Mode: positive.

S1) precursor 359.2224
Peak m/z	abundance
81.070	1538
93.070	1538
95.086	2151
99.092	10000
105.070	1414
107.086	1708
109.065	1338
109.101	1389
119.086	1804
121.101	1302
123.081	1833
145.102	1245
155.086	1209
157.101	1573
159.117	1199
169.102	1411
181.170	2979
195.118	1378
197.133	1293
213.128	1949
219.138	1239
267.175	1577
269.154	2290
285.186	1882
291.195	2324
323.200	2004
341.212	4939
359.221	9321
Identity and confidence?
Composition C22H31O4+; not identified further. It comes off at 9.9 min.
Possible structures for C22H30O4 [M+H]+ (probability): Canrenoic acid, CC12CCC(=O)C=C1C=CC1C2CCC2(C)C1CCC2(O)CCC(=O)O: 45%; 15-ketoiloprost, CC#CCC(C)C(=O)C=CC1C(O)CC2CC(=CCCCC(=O)O)CC21: 5%; 13-epi-13-J4-NeuroP, CCC1C(=O)C=CC1C=CC(O)CC=CCC=CCC=CCCC(=O)O: 5%; 13-epi-13-A4-NeuroP, CCC1C=CC(=O)C1C=CC(O)CC=CCC=CCC=CCCC(=O)O: 3%; other: 42%
Fragment ions: 81.070 C6H9+; 93.070 C7H9+; 95.086 C7H11+; 105.070 C8H9+; 107.086 C8H11+; 109.065 C7H9O+; 109.101 C8H13+; 119.086 C9H11+; 121.101 C9H13+; 123.081 C8H11O+; 145.102 C11H13+; 155.086 C12H11+; 157.101 C12H13+; 159.117 C12H15+; 169.102 C13H13+; 195.118 C15H15+; 197.133 C15H17+; 213.128 C15H17O+; 219.138 C14H19O2+; 267.175 C19H23O+; 269.154 C18H21O2+; 285.186 C19H25O2+; 291.195 C18H27O3+; 323.200 C22H27O2+; 341.212 C22H29O3+; 359.221 C22H31O4+ precursor

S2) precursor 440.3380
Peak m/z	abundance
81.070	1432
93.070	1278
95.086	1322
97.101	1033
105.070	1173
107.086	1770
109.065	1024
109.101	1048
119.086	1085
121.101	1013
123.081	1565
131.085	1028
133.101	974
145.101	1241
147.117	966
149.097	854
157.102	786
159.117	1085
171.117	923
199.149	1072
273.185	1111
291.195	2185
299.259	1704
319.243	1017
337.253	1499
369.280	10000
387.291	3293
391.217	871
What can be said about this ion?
[M+NH4]+ of C25H42O5; probably Cholic Acid, Methyl Ester, COC(=O)CCC(C)C1CCC2C3C(O)CC4CC(O)CCC4(C)C3CC(O)C12C or a near isomer. Likely class: Steroids and steroid derivatives. It comes off at 9.9 min.
Possible structures for C25H42O5 [M+NH4]+ (probability): Cholic Acid, Methyl Ester, COC(=O)CCC(C)C1CCC2C3C(O)CC4CC(O)CCC4(C)C3CC(O)C12C: 26%; CC(CC(C)C1CCC2C3C(O)CC4CC(O)CCC4(C)C3CC(O)C12C)C(=O)O: 6%; COC(=O)CCC(C)C1CC(O)C2C3C(O)CC4CC(O)CCC4(C)C3CCC12C: 3%; other: 65%
Fragment ions: 81.070 C6H9+; 93.070 C7H9+; 95.086 C7H11+; 97.101 C7H13+; 105.070 C8H9+; 107.086 C8H11+; 109.065 C7H9O+; 109.101 C8H13+; 119.086 C9H11+; 121.101 C9H13+; 123.081 C8H11O+; 131.085 C10H11+; 133.101 C10H13+; 145.101 C11H13+; 147.117 C11H15+; 149.097 C10H13O+; 157.102 C12H13+; 159.117 C12H15+; 171.117 C13H15+; 199.149 C15H19+; 299.259 C18H35O3+; 337.253 C24H33O+; 369.280 C25H37O2+; 387.291 C25H39O3+

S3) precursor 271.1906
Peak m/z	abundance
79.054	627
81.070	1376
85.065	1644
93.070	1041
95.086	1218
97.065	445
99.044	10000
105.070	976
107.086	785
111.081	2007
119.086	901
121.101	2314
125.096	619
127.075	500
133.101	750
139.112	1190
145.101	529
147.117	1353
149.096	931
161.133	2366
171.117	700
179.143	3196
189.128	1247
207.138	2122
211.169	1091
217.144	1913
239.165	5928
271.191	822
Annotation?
Likely formula C15H26O4 ([M+H]+, ion C15H27O4+). It comes off at 9.9 min.
Fragment ions: 79.054 C6H7+; 81.070 C6H9+; 85.065 C5H9O+; 93.070 C7H9+; 95.086 C7H11+; 97.065 C6H9O+; 99.044 C5H7O2+; 105.070 C8H9+; 107.086 C8H11+; 111.081 C7H11O+; 119.086 C9H11+; 121.101 C9H13+; 125.096 C8H13O+; 127.075 C7H11O2+; 133.101 C10H13+; 139.112 C9H15O+; 145.101 C11H13+; 147.117 C11H15+; 149.096 C10H13O+; 161.133 C12H17+; 171.117 C13H15+; 179.143 C12H19O+; 189.128 C13H17O+; 207.138 C13H19O2+; 211.169 C13H23O2+; 217.144 C11H21O4+; 239.165 C14H23O3+; 271.191 C15H27O4+ precursor

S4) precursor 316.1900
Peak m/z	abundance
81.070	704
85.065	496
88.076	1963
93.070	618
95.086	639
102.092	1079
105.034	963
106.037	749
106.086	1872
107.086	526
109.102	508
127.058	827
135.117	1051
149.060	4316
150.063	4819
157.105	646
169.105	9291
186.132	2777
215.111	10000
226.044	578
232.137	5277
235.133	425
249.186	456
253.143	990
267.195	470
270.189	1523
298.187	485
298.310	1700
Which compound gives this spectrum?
Low-mass fragments fit 135.117 C10H15+, 109.102 C8H13+, 107.086 C8H11+, 106.086 C4H12NO2+, 102.092 C5H12NO+, 95.086 C7H11+, 93.070 C7H9+, 88.076 C4H10NO+, 81.070 C6H9+. It comes off at 9.9 min.

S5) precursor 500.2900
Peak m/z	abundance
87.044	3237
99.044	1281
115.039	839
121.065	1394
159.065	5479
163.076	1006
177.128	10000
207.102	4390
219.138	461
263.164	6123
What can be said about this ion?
Low-mass fragments fit 159.065 C7H11O4+, 121.065 C8H9O+, 115.039 C5H7O3+, 99.044 C5H7O2+, 87.044 C4H7O2+. Ranked ion formulas (unconfirmed): C22H46NO9S+ (score 0.24, explains 92%). It comes off at 9.9 min.

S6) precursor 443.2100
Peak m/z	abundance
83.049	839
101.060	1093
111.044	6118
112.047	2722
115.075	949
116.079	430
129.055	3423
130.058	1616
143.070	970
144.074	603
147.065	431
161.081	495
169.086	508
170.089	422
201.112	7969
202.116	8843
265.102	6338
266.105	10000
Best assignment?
Low-mass fragments fit 143.070 C7H11O3+, 129.055 C6H9O3+, 115.075 C6H11O2+, 111.044 C6H7O2+, 101.060 C5H9O2+, 83.049 C5H7O+. Ranked ion formulas (unconfirmed): C23H28FN4O4+ (score 0.09, explains 78%). It comes off at 10.0 min.

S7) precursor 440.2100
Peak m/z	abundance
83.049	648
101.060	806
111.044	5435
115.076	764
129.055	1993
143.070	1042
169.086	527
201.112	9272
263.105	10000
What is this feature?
Low-mass fragments fit 143.070 C7H11O3+, 129.055 C6H9O3+, 115.076 C6H11O2+, 111.044 C6H7O2+, 101.060 C5H9O2+, 83.049 C5H7O+. It comes off at 10.0 min.

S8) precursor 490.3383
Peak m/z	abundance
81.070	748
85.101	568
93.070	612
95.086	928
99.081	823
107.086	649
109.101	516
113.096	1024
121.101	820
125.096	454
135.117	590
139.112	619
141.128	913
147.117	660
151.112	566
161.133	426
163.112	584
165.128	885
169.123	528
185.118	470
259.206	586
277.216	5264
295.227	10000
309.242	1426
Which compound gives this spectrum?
Ranked ion formulas (unconfirmed): C25H48NO8+ (score 0.70, explains 89%). Under C25H48NO8+: peaks explained: 309.242 C19H33O3+, 295.227 C18H31O3+, 259.206 C18H27O+, 185.118 C10H17O3+, 169.123 C10H17O2+, 165.128 C11H17O+, 163.112 C11H15O+, 161.133 C12H17+, 151.112 C10H15O+, 147.117 C11H15+, 141.128 C9H17O+, 139.112 C9H15O+, 135.117 C10H15+, 125.096 C8H13O+, 121.101 C9H13+, 113.096 C7H13O+, 109.101 C8H13+, 107.086 C8H11+, 99.081 C6H11O+, 95.086 C7H11+, 93.070 C7H9+, 85.101 C6H13+, 81.070 C6H9+. It comes off at 10.0 min.

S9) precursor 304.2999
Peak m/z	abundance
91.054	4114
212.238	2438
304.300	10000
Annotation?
Benzododecinium, CCCCCCCCCCCC[N+](C)(C)Cc1ccccc1 or a close isomer (C21H38N, [M]+). Likely class: Benzene and substituted derivatives. It comes off at 10.0 min.
Possible structures for C21H38N [M]+ (probability): Benzododecinium, CCCCCCCCCCCC[N+](C)(C)Cc1ccccc1: 97%; other: 3%
Fragment ions: 91.054 C7H7+; 212.238 C14H30N+; 304.300 C21H38N+ precursor

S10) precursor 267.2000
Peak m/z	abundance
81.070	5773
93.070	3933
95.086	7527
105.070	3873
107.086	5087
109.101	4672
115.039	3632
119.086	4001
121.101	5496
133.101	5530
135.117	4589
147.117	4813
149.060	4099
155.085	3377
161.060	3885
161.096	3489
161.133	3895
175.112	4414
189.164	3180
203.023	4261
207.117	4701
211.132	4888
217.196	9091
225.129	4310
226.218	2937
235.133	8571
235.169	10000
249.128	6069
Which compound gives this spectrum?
Not annotated. It comes off at 10.1 min.

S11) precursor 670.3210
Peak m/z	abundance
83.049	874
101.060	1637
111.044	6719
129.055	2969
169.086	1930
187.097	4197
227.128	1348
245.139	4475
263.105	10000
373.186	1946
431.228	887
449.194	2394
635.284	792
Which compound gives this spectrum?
Low-mass fragments fit 129.055 C6H9O3+, 111.044 C6H7O2+, 101.060 C5H9O2+, 83.049 C5H7O+. Ranked ion formulas (unconfirmed): C29H53NO14P+ (score 0.32, explains 100%); C34H49NNaO11+ (score 0.10, explains 100%). It comes off at 10.1 min.

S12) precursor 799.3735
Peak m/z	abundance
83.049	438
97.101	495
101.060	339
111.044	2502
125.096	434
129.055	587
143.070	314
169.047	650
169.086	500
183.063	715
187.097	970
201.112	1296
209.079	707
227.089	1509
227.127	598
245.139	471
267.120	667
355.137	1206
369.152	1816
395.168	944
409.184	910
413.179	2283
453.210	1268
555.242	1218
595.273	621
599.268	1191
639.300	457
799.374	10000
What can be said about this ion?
Likely formula C37H60O17 ([M+Na]+, ion C37H60NaO17+). It comes off at 10.1 min.
Fragment ions: 83.049 C5H7O+; 97.101 C7H13+; 101.060 C5H9O2+; 111.044 C6H7O2+; 125.096 C8H13O+; 129.055 C6H9O3+; 143.070 C7H11O3+; 169.047 C6H10NaO4+; 169.086 C9H13O3+; 183.063 C7H12NaO4+; 187.097 C9H15O4+; 201.112 C10H17O4+; 209.079 C9H14NaO4+; 227.089 C9H16NaO5+; 245.139 C12H21O5+; 267.120 C12H20NaO5+; 355.137 C15H24NaO8+; 369.152 C16H26NaO8+; 395.168 C18H28NaO8+; 409.184 C19H30NaO8+; 413.179 C18H30NaO9+; 453.210 C21H34NaO9+; 595.273 C28H44NaO12+; 599.268 C27H44NaO13+; 799.374 C37H60NaO17+ precursor

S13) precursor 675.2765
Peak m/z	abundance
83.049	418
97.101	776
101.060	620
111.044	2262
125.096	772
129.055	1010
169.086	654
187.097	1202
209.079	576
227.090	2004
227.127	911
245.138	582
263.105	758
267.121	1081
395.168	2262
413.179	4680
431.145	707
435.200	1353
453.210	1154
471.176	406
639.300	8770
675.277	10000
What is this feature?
Neutral losses: HCl to 639.300. Low-mass fragments fit 129.055 C6H9O3+, 125.096 C8H13O+, 111.044 C6H7O2+, 101.060 C5H9O2+, 97.101 C7H13+. It comes off at 10.1 min.

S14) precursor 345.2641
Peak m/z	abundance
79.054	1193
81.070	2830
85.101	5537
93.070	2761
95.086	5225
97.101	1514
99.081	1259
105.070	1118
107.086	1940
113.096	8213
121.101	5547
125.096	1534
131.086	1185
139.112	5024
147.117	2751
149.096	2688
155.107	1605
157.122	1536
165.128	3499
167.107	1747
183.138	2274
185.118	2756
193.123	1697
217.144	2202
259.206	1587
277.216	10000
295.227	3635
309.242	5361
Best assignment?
Tentatively the lipid FA 18:1;O3 methyl ester (C19H36O5, [M+H]+). It comes off at 10.1 min.
Fragment ions: 79.054 C6H7+; 81.070 C6H9+; 85.101 C6H13+; 93.070 C7H9+; 95.086 C7H11+; 97.101 C7H13+; 99.081 C6H11O+; 105.070 C8H9+; 107.086 C8H11+; 113.096 C7H13O+; 121.101 C9H13+; 125.096 C8H13O+; 131.086 C10H11+; 139.112 C9H15O+; 147.117 C11H15+; 149.096 C10H13O+; 155.107 C9H15O2+; 157.122 C9H17O2+; 165.128 C11H17O+; 167.107 C10H15O2+; 183.138 C11H19O2+; 185.118 C10H17O3+; 217.144 C11H21O4+; 259.206 C18H27O+; 277.216 C18H29O2+; 295.227 C18H31O3+; 309.242 C19H33O3+

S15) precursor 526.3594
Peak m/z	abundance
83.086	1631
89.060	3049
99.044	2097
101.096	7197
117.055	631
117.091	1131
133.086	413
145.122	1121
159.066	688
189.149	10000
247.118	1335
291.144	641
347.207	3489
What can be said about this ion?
[M+NH4]+ of C25H48O10; a weak lead is bis[2-[2-(2-butoxyethoxy)ethoxy]ethyl] pentanedioate, CCCCOCCOCCOCCOC(=O)CCCC(=O)OCCOCCOCCOCCCC or something close to it. It comes off at 10.1 min.
Possible structures for C25H48O10 [M+NH4]+ (probability): bis[2-[2-(2-butoxyethoxy)ethoxy]ethyl] pentanedioate, CCCCOCCOCCOCCOC(=O)CCCC(=O)OCCOCCOCCOCCCC: 18%; other: 82%
Fragment ions: 83.086 C6H11+; 89.060 C4H9O2+; 99.044 C5H7O2+; 101.096 C6H13O+; 117.055 C5H9O3+; 117.091 C6H13O2+; 133.086 C6H13O3+; 145.122 C8H17O2+; 159.066 C7H11O4+; 189.149 C10H21O3+; 247.118 C11H19O6+

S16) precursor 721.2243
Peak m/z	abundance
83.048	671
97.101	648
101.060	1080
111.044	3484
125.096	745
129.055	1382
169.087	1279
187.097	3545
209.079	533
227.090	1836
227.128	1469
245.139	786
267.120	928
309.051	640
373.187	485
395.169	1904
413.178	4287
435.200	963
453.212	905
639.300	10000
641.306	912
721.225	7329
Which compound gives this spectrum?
Low-mass fragments fit 169.087 C9H13O3+, 129.055 C6H9O3+, 125.096 C8H13O+, 111.044 C6H7O2+, 101.060 C5H9O2+, 97.101 C7H13+. It comes off at 10.1 min.

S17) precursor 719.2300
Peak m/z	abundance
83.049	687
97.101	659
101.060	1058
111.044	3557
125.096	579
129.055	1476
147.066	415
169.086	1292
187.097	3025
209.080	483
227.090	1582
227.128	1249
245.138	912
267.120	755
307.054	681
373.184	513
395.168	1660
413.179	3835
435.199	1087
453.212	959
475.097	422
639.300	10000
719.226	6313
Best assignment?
Low-mass fragments fit 129.055 C6H9O3+, 125.096 C8H13O+, 111.044 C6H7O2+, 101.060 C5H9O2+, 97.101 C7H13+, 83.049 C5H7O+. It comes off at 10.1 min.

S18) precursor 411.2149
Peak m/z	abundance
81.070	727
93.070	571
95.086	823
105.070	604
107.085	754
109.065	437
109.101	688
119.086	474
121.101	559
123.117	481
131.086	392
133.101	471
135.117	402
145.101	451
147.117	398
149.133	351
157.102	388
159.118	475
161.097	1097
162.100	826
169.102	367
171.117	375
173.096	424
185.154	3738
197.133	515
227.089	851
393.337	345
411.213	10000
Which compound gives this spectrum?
Tentative composition C23H32NaO5+. It comes off at 10.2 min.
Fragment ions: 81.070 C6H9+; 93.070 C7H9+; 95.086 C7H11+; 105.070 C8H9+; 107.085 C8H11+; 109.065 C7H9O+; 109.101 C8H13+; 119.086 C9H11+; 121.101 C9H13+; 123.117 C9H15+; 131.086 C10H11+; 133.101 C10H13+; 135.117 C10H15+; 145.101 C11H13+; 147.117 C11H15+; 149.133 C11H17+; 157.102 C12H13+; 159.118 C12H15+; 161.097 C11H13O+; 169.102 C13H13+; 171.117 C13H15+; 173.096 C12H13O+; 185.154 C11H21O2+; 197.133 C15H17+; 227.089 C9H16NaO5+; 411.213 C23H32NaO5+ precursor

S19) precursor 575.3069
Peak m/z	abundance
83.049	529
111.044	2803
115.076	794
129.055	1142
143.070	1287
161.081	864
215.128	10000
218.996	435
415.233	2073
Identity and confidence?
Likely formula C28H46O12 ([M+H]+, ion C28H47O12+). It comes off at 10.3 min.
Fragment ions: 83.049 C5H7O+; 111.044 C6H7O2+; 115.076 C6H11O2+; 129.055 C6H9O3+; 143.070 C7H11O3+; 161.081 C7H13O4+; 215.128 C11H19O4+; 415.233 C21H35O8+

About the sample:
Source given for the study: environmental samples
Mass spectrometer: Q Exactive
Study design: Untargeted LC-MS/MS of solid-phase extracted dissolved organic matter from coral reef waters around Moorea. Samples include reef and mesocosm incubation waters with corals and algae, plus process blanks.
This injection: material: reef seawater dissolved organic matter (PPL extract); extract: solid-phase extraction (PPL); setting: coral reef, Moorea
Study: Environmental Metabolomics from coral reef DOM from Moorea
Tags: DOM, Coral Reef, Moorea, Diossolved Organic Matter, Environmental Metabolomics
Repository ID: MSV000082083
